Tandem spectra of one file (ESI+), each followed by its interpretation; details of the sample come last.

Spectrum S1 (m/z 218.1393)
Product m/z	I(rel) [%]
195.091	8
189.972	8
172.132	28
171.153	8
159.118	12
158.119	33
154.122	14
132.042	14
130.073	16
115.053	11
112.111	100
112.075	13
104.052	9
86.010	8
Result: Composition C10H20NO4+; not identified further. Likely class: Carboxylic acids and derivatives. This scan alone may not settle the call. (p = 0.97). RT = 0.4 min

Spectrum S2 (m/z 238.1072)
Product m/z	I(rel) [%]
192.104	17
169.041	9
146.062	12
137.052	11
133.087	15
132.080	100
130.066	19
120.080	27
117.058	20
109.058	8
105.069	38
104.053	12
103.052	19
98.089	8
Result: C12H16NO4+; most likely C12H15NO4 as [M+H]+. No structure assigned. Likely class: Carboxylic acids and derivatives. (p = 0.79). RT = 0.6 min.
Possible structures for C12H15NO4 [M+H]+ (probability): Cc1cccc(C)c1N(CCO)C(=O)C(=O)O (in silico): 0.11 | none of these: 0.89

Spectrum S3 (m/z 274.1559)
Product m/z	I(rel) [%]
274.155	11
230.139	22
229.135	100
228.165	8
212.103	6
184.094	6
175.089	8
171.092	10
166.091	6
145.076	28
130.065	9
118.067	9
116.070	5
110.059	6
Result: Tentative composition C15H20N3O2+. This scan alone may not settle the call. RT = 0.6 min

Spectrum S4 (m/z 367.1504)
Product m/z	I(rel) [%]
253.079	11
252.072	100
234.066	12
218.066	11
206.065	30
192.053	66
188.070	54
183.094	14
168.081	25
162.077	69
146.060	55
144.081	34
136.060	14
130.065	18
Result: Composition C17H23N2O7+; not identified further. (p = 0.95). RT = 0.8 min

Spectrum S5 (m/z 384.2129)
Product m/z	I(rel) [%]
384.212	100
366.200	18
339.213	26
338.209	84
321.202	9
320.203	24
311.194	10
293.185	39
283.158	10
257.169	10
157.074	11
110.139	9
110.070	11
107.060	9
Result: Composition C18H30N3O6+; not identified further. This scan alone may not settle the call. RT = 2.4 min

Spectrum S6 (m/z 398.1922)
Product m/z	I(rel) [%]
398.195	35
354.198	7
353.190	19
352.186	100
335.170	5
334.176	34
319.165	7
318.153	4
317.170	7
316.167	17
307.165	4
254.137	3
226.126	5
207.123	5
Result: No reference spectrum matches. Candidate ion formulas, none certain: C18H28N3O7+ (score 0.38, explains 59%). Losses from the precursor: CH2O2 to 352.186, CH2O2 + H2O to 334.176. RT = 2.4 min

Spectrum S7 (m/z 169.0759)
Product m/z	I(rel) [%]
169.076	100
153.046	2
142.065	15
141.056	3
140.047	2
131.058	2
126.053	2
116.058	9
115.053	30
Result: Composition C11H9N2+; not identified further. This scan alone may not settle the call. RT = 2.5 min

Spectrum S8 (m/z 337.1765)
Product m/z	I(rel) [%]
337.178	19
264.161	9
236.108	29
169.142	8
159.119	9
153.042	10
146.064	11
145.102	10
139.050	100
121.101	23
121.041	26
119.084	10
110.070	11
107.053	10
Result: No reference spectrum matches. No confident formula. Low-mass fragments fit 139.050 C6H7N2O2+, 121.101 C9H13+. RT = 3.0 min

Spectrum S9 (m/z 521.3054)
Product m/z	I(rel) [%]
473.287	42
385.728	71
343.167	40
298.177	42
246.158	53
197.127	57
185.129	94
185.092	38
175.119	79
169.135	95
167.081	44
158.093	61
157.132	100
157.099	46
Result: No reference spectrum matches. No confident formula. Low-mass fragments fit 167.081 C8H11N2O2+. RT = 3.1 min

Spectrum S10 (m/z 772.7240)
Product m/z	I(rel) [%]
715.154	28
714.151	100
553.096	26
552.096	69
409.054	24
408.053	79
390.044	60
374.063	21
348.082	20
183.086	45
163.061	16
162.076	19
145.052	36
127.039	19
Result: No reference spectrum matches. No confident formula. Low-mass fragments fit 127.039 C6H7O3+. RT = 3.1 min

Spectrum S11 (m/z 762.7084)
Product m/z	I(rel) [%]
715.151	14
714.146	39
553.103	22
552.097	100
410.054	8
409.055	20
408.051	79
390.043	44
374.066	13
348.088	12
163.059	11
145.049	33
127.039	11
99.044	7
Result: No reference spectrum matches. No confident formula. Low-mass fragments fit 127.039 C6H7O3+, 99.044 C5H7O2+. RT = 3.2 min

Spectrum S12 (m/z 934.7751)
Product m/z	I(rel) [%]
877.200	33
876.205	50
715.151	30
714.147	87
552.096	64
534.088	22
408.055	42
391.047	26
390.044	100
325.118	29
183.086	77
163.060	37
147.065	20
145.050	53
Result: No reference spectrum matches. No confident formula. Low-mass fragments fit 163.060 C6H11O5+, 145.050 C6H9O4+. Possible markers: 163.060 (hexose oxonium). RT = 3.2 min

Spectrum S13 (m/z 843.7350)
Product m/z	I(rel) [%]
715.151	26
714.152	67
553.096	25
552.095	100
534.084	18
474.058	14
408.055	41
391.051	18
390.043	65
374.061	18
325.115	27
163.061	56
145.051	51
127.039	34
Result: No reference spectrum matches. No confident formula. Low-mass fragments fit 145.051 C7H5N4+, 127.039 C6H7O3+. RT = 3.2 min

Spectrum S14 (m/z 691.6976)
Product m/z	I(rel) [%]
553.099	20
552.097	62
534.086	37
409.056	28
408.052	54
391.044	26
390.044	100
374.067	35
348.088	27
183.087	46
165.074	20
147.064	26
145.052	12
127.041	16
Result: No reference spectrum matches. No confident formula. RT = 3.3 min

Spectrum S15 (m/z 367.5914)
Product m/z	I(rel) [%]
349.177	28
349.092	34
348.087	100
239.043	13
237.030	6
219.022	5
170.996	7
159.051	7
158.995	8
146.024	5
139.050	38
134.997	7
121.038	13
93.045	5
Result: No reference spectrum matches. No confident formula. Low-mass fragments fit 139.050 C6H7N2O2+, 93.045 C5H5N2+. RT = 3.3 min

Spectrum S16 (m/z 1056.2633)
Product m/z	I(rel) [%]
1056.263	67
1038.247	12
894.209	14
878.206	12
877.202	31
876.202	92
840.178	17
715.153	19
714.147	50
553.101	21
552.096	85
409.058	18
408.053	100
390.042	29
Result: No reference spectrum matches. No confident formula. Losses from the precursor: C6H10O5 to 894.209, C6H12O6 to 876.202. RT = 3.3 min

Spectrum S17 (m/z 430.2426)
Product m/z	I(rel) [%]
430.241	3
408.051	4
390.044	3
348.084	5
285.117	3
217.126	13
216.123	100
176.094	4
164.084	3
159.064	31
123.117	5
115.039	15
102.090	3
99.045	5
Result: [M+H]+ of C21H35NO8, probably COC(=O)CCC(=O)OCCN1C(C)(C)CC(OC(=O)CCC(=O)OC)CC1(C)C. (p = 0.74). RT = 3.4 min.
Possible structures for C21H35NO8 [M+H]+ (probability): COC(=O)CCC(=O)OCCN1C(C)(C)CC(OC(=O)CCC(=O)OC)CC1(C)C: 0.74 | none of these: 0.26

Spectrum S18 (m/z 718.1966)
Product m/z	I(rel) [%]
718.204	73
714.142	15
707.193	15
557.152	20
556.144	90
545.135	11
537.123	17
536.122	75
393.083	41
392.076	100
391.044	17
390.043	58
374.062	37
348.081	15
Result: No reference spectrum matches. No confident formula. Losses from the precursor: C6H10O5 to 556.144. RT = 3.4 min

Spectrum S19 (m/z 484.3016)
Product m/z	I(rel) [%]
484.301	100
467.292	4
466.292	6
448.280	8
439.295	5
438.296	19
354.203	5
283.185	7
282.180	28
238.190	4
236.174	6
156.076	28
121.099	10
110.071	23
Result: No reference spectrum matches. No confident formula. Losses from the precursor: 2 H2O to 448.280, CH2O2 to 438.296. Low-mass fragments fit 156.076 C6H10N3O2+, 110.071 C5H8N3+. Possible markers: 110.071 (histidine immonium). RT = 3.4 min

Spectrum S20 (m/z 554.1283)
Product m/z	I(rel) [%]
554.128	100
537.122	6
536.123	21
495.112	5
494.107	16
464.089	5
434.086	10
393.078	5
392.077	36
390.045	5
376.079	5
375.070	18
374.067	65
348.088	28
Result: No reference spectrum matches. No confident formula. Losses from the precursor: C2H4O2 to 494.107, C6H10O5 to 392.077. RT = 3.7 min

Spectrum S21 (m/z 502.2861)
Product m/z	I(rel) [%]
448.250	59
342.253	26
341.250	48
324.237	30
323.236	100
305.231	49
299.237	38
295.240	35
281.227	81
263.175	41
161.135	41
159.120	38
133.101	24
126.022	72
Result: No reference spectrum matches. No confident formula. Low-mass fragments fit 133.101 C10H13+. RT = 3.7 min

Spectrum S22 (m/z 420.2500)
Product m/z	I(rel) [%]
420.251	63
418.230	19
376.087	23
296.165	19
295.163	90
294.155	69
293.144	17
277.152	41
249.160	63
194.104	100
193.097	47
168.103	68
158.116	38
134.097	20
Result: Tentative composition C22H34N3O5+. This scan alone may not settle the call. RT = 3.7 min

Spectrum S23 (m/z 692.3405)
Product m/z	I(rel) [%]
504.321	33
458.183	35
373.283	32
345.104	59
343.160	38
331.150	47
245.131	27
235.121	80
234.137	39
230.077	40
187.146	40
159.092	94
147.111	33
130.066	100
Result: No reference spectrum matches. No confident formula. Low-mass fragments fit 159.092 C10H11N2+. Possible markers: 159.092 (tryptophan immonium). RT = 4.0 min

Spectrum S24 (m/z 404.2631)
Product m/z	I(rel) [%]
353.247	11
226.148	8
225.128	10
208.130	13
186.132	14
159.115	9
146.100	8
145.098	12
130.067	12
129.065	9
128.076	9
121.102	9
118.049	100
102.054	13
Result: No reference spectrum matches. No confident formula. Low-mass fragments fit 102.054 C4H8NO2+. RT = 4.0 min

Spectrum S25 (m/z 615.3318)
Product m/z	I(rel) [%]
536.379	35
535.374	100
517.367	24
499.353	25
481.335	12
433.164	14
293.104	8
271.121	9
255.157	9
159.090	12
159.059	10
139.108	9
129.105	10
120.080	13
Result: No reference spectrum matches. No confident formula. Losses from the precursor: SO3 to 535.374. Low-mass fragments fit 120.080 C8H10N+. RT = 4.0 min

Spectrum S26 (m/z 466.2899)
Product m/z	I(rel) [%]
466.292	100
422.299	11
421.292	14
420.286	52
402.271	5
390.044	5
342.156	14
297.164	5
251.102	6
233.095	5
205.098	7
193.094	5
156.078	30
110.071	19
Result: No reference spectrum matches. Candidate ion formulas, none certain: C24H40N3O6+ (score 0.25, explains 66%). Losses from the precursor: CO2 to 422.299. Low-mass fragments fit 110.071 C5H8N3+. Possible markers: 110.071 (histidine immonium). RT = 4.1 min

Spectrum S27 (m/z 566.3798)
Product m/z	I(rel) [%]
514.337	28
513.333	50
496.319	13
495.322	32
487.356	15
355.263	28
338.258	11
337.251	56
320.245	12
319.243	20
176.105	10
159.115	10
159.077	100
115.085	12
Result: C30H52N3O7+; most likely C30H51N3O7 as [M+H]+. No structure assigned. Likely class: Steroids and steroid derivatives. (p = 0.80). RT = 4.3 min

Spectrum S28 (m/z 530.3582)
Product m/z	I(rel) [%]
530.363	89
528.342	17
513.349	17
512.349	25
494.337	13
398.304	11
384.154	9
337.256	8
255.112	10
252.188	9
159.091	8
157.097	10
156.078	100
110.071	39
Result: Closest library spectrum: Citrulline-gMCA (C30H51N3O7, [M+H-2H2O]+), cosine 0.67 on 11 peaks; too weak to name it. No confident formula. Losses from the precursor: 2 H2O to 494.337. Low-mass fragments fit 159.091 C10H11N2+, 157.097 C7H13N2O2+, 110.071 C5H8N3+. Possible markers: 110.071 (histidine immonium). RT = 4.3 min

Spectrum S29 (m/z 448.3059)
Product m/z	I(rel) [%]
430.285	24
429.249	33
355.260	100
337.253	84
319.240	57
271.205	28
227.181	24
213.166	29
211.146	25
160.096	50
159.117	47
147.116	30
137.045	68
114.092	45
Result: C26H42NO5+; most likely C26H41NO5 as [M+H]+. No structure assigned. RT = 4.5 min

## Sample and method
Source: Mus musculus
MS platform: impact
This injection: method: C18 RP-UHPLC, Bruker Maxis Impact, positive ESI; extract: methanol-water (1:1); material: caecum tissue; health: healthy
Dataset: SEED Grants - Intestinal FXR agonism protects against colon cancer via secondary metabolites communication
Tags: SEED Grants, Mouse, GNPS, Metabolomics
